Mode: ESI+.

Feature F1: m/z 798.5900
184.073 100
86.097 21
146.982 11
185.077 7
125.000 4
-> Tentative composition C45H83NO8P+. RT 7.9 min.

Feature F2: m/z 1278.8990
104.107 100 C5H14NO+
146.982 84
86.096 57 C5H12N+
487.283 12 C32H39O4+
184.074 8
725.279 8
907.317 6
961.417 6
450.007 6
291.839 6
-> Ion C68H128NO20+, likely [2M+NH4]+ of C34H62O10; structure open. Another ion of the same compound would help confirm this. RT 7.0 min.

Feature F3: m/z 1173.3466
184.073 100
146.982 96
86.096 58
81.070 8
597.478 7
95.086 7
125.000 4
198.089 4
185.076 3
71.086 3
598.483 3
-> Fragments with one fitting formula: 95.086 C7H11+, 86.096 C5H12N+, 81.070 C6H9+. RT 7.9 min.

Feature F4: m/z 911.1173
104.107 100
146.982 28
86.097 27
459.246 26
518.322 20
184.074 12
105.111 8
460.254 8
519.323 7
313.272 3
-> Fragments with one fitting formula: 104.107 C5H14NO+, 86.097 C5H12N+. Commonly read as 104.107 (choline), though other structures fit. RT 6.2 min.

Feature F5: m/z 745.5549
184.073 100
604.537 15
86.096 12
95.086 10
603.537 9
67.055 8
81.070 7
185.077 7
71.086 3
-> Tentative composition C41H79NO8P+. The selected precursor is its M+1 isotope peak. RT 7.9 min.

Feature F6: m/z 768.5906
184.073 100 C5H15NO4P+
104.107 50 C5H14NO+
86.097 14 C5H12N+
105.110 7
460.251 5
146.982 4
-> Likely the lipid PC O-36:4 (C44H82NO7P, [M+H]+). RT 6.2 min.
